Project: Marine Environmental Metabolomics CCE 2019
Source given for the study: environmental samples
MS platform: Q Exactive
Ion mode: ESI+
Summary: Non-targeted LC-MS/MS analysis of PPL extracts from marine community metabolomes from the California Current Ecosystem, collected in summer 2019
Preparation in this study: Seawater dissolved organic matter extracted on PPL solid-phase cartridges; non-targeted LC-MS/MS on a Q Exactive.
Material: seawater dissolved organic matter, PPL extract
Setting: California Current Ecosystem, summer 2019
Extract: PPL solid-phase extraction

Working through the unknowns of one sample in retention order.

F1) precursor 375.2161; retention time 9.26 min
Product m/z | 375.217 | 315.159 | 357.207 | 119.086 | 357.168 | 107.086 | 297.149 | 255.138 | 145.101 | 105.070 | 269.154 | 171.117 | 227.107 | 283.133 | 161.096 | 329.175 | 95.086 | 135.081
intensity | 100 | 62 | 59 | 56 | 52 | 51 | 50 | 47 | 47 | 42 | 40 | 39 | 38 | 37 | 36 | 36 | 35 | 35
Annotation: Likely formula C22H30O5 ([M+H]+, ion C22H31O5+). (p = 0.71).
Possible structures for C22H30O5 [M+H]+ (probability): C=C1C=CC(C(C)C(=C)C)OC(=O)CC2(O)OC(CC(=C)C2C)C2OC2C1, p=0.06 | COC1=CC(C)C2CC3OC(=O)CC4C(C)=C(OC)CC(C2(C)C1=O)C34C, p=0.04 | none of these, p=0.90
Peak formulas, by exact mass: 95.086 C7H11+ | 105.070 C8H9+ | 107.086 C8H11+ | 119.086 C9H11+ | 135.081 C9H11O+ | 161.096 C11H13O+ | 171.117 C13H15+ | 227.107 C15H15O2+ (loss of C7H16O3) | 255.138 C17H19O2+ (loss of C5H12O3) | 269.154 C18H21O2+ (loss of C4H10O3) | 297.149 C19H21O3+ (loss of C3H10O2) | 329.175 C20H25O4+ (loss of C2H6O) | 357.207 C22H29O4+ (loss of H2O) | 375.217 precursor

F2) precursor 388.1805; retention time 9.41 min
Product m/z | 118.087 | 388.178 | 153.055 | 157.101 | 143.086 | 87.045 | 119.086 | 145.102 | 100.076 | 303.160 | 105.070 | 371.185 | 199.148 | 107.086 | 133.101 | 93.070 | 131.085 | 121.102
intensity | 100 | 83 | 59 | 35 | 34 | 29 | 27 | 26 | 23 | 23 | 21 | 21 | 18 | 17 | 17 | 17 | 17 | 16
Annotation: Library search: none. No confident formula. By mass alone: 157.101 C12H13+, 153.055 C8H9O3+, 143.086 C11H11+, 133.101 C10H13+, 131.085 C10H11+, 121.102 C9H13+, 119.086 C9H11+, 118.087 C5H12NO2+, 107.086 C8H11+, 105.070 C8H9+, 100.076 C5H10NO+, 93.070 C7H9+, 87.045 C4H7O2+.

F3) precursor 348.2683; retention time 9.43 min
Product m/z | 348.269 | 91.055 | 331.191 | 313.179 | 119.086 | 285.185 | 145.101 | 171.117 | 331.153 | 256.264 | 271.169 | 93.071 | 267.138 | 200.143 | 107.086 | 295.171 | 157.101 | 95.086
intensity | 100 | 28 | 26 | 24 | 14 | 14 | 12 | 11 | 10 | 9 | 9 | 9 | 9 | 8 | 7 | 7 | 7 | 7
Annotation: Best ion formula, uncertain: C25H34N+. This ion alone may not settle the call.

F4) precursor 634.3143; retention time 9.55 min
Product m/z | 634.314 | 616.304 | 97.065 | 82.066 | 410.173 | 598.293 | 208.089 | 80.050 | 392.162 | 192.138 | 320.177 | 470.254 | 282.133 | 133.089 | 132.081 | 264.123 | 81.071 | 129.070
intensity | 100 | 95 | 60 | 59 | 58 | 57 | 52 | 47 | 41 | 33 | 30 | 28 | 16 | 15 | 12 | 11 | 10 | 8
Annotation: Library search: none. Candidate ion formulas, none certain: C33H49NO9P+ (score 0.85, explains 96%). Top candidate: [M+H]+ of C33H48NO9P. Assuming C33H49NO9P+: main product ions: 616.304 C33H47NO8P+, 598.293 C33H45NO7P+, 410.173 C20H29NO6P+, 282.133 C14H20NO5+, 264.123 C14H18NO4+, 192.138 C12H18NO+, 132.081 C9H10N+, 129.070 C10H9+, 97.065 C6H9O+, 82.066 C5H8N+, 81.071 C6H9+, 80.050 C5H6N+.

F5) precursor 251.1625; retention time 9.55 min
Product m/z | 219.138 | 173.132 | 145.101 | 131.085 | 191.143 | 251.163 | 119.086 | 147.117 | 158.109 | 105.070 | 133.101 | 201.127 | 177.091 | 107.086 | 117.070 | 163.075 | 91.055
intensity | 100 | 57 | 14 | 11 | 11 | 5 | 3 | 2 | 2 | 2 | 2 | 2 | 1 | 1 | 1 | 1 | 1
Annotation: Best ion formula, uncertain: C13H24NaO3+. This ion alone may not settle the call.

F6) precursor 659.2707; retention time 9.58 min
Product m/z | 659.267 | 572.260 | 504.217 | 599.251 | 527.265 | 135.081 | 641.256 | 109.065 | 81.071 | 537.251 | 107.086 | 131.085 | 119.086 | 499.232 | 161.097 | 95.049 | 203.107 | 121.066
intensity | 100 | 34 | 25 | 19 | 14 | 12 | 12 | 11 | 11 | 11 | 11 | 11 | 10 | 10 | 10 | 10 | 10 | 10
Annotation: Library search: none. Candidate ion formulas, none certain: C35H39N4O9+ (score 0.60, explains 95%). Top candidate: [M+H]+ of C35H38N4O9. Assuming C35H39N4O9+: main product ions: 599.251 C33H35N4O7+, 203.107 C13H15O2+, 161.097 C11H13O+, 135.081 C9H11O+, 131.085 C10H11+, 121.066 C8H9O+, 119.086 C9H11+, 109.065 C7H9O+, 107.086 C8H11+, 95.049 C6H7O+, 81.071 C6H9+. Neutral losses: C2H4O2 to 599.251.

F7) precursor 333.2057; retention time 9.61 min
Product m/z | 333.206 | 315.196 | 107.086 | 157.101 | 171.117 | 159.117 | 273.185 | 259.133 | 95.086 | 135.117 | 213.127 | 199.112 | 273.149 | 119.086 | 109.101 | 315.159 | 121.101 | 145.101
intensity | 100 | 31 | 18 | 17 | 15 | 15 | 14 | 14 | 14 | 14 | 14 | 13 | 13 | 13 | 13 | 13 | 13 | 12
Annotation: Likely formula C20H28O4 ([M+H]+, ion C20H29O4+). (p = 0.71).
Peak formulas, by exact mass: 95.086 C7H11+ | 107.086 C8H11+ | 109.101 C8H13+ | 119.086 C9H11+ | 121.101 C9H13+ | 135.117 C10H15+ (loss of C10H14O4) | 157.101 C12H13+ (loss of C8H16O4) | 159.117 C12H15+ (loss of C8H14O4) | 171.117 C13H15+ (loss of C7H14O4) | 199.112 C14H15O+ (loss of C6H14O3) | 213.127 C15H17O+ (loss of C5H12O3) | 259.133 C16H19O3+ (loss of C4H10O) | 273.149 C17H21O3+ (loss of C3H8O) | 273.185 C18H25O2+ (loss of C2H4O2) | 315.196 C20H27O3+ (loss of H2O) | 333.206 precursor

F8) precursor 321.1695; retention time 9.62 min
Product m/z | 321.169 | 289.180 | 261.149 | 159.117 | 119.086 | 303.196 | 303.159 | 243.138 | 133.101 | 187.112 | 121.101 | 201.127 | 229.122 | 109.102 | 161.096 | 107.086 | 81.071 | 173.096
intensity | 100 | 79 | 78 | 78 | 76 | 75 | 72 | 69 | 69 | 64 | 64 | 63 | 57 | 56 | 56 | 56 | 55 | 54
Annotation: Ion formula C18H25O5+; adduct and structure open. A better scan would help confirm this. (p = 0.98).
Peak formulas, by exact mass: 81.071 C6H9+ | 107.086 C8H11+ | 109.102 C8H13+ | 119.086 C9H11+ | 121.101 C9H13+ | 133.101 C10H13+ (loss of C8H12O5) | 159.117 C12H15+ (loss of C6H10O5) | 161.096 C11H13O+ (loss of C7H12O4) | 173.096 C12H13O+ (loss of C6H12O4) | 187.112 C13H15O+ (loss of C5H10O4) | 201.127 C14H17O+ (loss of C4H8O4) | 229.122 C15H17O2+ (loss of C3H8O3) | 243.138 C16H19O2+ (loss of C2H6O3) | 261.149 C16H21O3+ (loss of C2H4O2) | 303.159 C18H23O4+ (loss of H2O) | 321.169 precursor
